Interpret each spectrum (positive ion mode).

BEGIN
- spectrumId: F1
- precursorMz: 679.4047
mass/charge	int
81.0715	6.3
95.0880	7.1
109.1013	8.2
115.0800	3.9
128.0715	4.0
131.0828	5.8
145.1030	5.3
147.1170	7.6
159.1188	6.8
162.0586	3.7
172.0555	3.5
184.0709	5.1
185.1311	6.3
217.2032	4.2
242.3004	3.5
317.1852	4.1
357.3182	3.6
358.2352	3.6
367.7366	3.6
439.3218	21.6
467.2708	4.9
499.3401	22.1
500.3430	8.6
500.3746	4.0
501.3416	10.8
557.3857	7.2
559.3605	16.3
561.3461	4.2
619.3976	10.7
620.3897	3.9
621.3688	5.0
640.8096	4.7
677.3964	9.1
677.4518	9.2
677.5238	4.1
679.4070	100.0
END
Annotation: Best ion formula, uncertain: C37H59O11+. RT 5.4 min.

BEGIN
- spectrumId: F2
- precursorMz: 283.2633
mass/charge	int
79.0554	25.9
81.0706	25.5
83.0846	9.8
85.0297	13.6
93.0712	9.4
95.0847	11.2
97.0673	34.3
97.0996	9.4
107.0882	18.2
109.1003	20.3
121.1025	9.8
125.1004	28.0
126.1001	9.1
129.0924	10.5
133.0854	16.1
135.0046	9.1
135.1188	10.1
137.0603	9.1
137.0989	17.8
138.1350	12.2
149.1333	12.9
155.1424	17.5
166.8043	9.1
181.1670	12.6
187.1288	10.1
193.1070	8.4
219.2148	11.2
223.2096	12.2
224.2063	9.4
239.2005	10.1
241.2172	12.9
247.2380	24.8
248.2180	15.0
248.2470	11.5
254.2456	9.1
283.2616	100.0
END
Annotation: Composition C18H35O2+; not identified further. RT 5.4 min.

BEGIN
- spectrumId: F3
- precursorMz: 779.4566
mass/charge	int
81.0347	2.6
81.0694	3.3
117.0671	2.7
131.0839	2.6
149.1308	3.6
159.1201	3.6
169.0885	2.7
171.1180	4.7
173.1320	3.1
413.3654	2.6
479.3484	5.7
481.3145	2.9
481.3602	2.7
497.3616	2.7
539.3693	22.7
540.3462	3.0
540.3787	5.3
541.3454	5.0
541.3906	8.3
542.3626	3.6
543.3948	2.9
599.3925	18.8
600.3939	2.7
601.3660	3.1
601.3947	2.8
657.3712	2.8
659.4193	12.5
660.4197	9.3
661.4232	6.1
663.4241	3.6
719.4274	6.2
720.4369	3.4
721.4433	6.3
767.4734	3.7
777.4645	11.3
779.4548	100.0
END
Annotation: Mass differences fit C6H12O6 to 599.3925. Low-mass fragments fit 173.1320 C13H17+, 81.0694 C6H9+. RT 5.4 min.

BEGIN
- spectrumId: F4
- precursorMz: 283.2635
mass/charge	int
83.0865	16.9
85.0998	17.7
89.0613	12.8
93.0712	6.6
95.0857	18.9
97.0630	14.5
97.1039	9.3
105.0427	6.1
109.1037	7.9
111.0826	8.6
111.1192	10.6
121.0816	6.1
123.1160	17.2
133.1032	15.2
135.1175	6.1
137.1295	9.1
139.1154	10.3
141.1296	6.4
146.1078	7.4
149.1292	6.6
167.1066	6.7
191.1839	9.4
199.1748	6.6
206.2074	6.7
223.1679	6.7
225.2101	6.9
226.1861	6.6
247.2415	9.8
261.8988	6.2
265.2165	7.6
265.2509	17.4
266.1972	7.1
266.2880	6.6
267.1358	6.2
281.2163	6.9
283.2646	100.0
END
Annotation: Composition C18H35O2+; not identified further. RT 5.5 min.

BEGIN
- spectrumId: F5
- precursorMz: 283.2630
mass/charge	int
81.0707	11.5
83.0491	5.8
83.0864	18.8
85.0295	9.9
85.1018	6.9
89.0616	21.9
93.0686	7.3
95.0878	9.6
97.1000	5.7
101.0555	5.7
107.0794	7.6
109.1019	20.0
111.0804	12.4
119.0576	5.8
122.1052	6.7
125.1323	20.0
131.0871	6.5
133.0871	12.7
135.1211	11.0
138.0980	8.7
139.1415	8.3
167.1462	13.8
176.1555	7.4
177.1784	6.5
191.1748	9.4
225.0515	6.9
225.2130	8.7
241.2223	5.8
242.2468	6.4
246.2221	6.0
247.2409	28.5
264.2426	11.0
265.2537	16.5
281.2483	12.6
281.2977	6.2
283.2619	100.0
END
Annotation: Composition C18H35O2+; not identified further. RT 5.5 min.

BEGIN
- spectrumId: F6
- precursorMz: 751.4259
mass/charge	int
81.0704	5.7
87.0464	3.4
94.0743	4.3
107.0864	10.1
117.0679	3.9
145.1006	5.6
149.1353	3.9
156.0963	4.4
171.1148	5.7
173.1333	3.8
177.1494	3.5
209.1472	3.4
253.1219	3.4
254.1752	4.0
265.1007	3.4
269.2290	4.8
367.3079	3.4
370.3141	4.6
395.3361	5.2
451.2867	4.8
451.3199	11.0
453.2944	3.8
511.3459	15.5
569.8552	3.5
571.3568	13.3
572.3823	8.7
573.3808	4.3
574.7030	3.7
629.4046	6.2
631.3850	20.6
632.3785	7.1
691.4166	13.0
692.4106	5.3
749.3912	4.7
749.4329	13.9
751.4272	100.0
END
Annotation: Best ion formula, uncertain: C40H63O13+. RT 5.5 min.

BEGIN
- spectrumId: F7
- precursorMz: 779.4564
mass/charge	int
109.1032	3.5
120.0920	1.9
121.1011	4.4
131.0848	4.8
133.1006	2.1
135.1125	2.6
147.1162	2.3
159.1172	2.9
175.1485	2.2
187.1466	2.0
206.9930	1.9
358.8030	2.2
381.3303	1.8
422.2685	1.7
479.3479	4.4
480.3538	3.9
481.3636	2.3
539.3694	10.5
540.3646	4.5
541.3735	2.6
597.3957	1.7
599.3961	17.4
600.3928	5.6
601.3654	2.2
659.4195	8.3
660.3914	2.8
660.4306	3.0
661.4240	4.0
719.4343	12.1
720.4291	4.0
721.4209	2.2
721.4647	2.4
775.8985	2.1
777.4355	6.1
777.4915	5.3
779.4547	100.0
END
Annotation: Mass differences fit C2H4O2 to 719.4343, C6H12O6 to 599.3961. Low-mass fragments fit 159.1172 C12H15+, 147.1162 C11H15+, 135.1125 C5H15N2O2+, 133.1006 C10H13+, 131.0848 C10H11+, 121.1011 C9H13+. RT 5.5 min.

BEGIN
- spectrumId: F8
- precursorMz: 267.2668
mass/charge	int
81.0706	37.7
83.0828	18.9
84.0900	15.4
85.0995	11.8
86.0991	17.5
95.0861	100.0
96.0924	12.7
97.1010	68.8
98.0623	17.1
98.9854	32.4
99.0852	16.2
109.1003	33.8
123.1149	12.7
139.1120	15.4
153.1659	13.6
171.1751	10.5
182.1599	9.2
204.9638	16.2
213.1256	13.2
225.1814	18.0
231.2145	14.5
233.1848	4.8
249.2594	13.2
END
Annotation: Best ion formula, uncertain: C18H35O+. Estimated probability 0.79. RT 5.5 min.
Peak formulas, by exact mass: 81.0706: C6H9+ | 95.0861: C7H11+ | 97.1010: C7H13+ | 109.1003: C8H13+ | 139.1120: C9H15O+ | 171.1751: C11H23O+

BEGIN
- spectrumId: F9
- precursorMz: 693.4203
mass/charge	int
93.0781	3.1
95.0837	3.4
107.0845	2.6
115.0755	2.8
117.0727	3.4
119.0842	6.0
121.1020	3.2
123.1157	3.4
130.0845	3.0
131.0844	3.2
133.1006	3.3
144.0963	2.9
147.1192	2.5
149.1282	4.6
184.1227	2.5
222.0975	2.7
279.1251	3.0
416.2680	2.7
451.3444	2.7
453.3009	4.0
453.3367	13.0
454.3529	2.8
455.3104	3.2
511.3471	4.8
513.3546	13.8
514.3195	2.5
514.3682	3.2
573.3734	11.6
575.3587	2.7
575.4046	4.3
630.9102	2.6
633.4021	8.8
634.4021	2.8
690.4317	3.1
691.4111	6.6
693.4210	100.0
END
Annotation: Mass differences fit C6H12O6 to 513.3546. Low-mass fragments fit 149.1282 C6H17N2O2+, 133.1006 C10H13+, 121.1020 C9H13+. RT 5.6 min.

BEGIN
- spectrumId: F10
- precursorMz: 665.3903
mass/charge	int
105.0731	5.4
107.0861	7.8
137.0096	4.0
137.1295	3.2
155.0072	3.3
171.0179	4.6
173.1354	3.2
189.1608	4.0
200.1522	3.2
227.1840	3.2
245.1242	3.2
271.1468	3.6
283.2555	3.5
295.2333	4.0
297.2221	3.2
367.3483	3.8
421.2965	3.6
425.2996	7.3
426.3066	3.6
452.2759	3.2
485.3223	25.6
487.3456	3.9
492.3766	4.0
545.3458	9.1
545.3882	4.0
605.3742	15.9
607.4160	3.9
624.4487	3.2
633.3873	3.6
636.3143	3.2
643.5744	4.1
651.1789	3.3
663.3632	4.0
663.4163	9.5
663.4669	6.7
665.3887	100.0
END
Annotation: Low-mass fragments fit 107.0861 C8H11+. RT 5.6 min.

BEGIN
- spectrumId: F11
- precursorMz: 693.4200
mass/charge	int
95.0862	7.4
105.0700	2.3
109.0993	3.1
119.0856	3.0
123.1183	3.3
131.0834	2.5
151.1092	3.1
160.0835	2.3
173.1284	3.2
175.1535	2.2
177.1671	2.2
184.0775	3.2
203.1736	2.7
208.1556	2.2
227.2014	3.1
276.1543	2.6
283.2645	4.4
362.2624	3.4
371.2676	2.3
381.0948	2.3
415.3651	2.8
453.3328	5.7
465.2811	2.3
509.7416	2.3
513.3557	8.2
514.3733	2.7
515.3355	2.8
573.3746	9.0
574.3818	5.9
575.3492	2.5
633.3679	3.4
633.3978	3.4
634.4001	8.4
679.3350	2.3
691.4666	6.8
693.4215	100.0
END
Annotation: Mass differences fit C2H4O2 to 633.3978, C6H12O6 to 513.3557. Low-mass fragments fit 119.0856 C9H11+, 105.0700 C8H9+, 95.0862 C7H11+. RT 5.6 min.

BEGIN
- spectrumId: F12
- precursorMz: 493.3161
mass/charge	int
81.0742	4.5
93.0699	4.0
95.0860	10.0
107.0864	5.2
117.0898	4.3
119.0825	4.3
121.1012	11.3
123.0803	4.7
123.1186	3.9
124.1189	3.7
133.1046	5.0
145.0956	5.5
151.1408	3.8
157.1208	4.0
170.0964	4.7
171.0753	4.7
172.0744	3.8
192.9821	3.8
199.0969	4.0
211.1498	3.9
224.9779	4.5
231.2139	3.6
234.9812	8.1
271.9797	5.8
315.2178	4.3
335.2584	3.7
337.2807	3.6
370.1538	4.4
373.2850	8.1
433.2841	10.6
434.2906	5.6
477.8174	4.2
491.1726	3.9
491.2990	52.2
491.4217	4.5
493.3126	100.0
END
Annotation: Low-mass fragments fit 170.0964 C12H12N+, 121.1012 C9H13+, 107.0864 C8H11+, 95.0860 C7H11+, 93.0699 C7H9+. RT 5.6 min.

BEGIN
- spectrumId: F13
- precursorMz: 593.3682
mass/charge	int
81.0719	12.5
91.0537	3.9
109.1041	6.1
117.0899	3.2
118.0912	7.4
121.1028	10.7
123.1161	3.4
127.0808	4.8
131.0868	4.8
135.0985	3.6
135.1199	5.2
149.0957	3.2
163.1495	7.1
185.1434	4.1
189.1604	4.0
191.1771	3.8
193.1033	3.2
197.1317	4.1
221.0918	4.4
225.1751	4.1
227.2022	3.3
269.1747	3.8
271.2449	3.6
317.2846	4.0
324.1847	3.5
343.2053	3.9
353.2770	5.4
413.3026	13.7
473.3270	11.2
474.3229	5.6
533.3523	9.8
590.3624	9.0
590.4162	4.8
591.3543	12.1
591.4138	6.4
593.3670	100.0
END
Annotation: Mass differences fit C6H12O6 to 413.3026. Low-mass fragments fit 123.1161 C9H15+, 91.0537 C7H7+. Commonly read as 91.0537 (benzyl or tropylium), though other structures fit. RT 5.6 min.

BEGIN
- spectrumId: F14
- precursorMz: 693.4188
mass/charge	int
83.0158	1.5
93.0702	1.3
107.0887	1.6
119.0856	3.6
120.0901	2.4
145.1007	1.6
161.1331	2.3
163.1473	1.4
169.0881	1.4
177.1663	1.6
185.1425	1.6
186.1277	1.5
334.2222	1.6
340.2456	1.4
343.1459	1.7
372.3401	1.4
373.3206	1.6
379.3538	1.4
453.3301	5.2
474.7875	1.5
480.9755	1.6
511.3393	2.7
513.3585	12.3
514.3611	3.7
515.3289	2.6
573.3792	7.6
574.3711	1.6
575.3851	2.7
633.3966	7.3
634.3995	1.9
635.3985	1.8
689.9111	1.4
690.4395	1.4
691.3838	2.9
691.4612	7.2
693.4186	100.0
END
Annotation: Mass differences fit C2H4O2 to 633.3966. Low-mass fragments fit 163.1473 C12H19+, 161.1331 C12H17+, 145.1007 C11H13+, 119.0856 C9H11+, 93.0702 C7H9+. RT 5.6 min.

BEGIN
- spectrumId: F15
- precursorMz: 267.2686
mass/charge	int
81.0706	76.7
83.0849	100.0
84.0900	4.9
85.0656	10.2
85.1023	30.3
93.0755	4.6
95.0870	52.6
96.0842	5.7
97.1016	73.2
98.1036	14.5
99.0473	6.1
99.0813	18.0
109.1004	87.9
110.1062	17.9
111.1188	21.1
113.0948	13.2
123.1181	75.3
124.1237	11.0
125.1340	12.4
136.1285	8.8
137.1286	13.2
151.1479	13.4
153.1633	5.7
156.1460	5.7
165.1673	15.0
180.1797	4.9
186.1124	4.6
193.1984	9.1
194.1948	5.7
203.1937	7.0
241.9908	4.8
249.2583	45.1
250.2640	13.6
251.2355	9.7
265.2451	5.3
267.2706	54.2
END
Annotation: Mass differences fit H2O to 249.2583. Formula candidates: C18H35O+ (score 0.94, explains 56%). Assuming C18H35O+: fragments: 251.2355 C17H31O+, 249.2583 C18H33+, 153.1633 C11H21+, 151.1479 C11H19+, 109.1004 C8H13+, 99.0813 C6H11O+, 97.1016 C7H13+, 85.0656 C5H9O+, 83.0849 C6H11+, 81.0706 C6H9+. RT 5.6 min.

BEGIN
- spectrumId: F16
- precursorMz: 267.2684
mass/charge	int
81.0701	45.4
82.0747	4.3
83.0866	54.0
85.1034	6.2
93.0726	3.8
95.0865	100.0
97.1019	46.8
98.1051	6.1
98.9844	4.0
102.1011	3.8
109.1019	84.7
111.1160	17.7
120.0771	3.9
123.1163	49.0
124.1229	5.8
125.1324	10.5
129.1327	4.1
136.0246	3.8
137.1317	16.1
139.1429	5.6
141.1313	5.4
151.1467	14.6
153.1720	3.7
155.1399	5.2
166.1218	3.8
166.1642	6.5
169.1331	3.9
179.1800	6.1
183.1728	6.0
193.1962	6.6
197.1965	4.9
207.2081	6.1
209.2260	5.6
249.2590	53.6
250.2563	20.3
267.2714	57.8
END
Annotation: Low-mass fragments fit 137.1317 C10H17+, 125.1324 C9H17+, 123.1163 C9H15+, 111.1160 C8H15+, 109.1019 C8H13+, 97.1019 C7H13+, 81.0701 C6H9+. RT 5.7 min.

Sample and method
Mass spectrometer: maXis
This injection: method: RP C18 LC-MS/MS positive, maXis qTOF; run type: blank
Project: AMG 500 antibiotics 09222016
MassIVE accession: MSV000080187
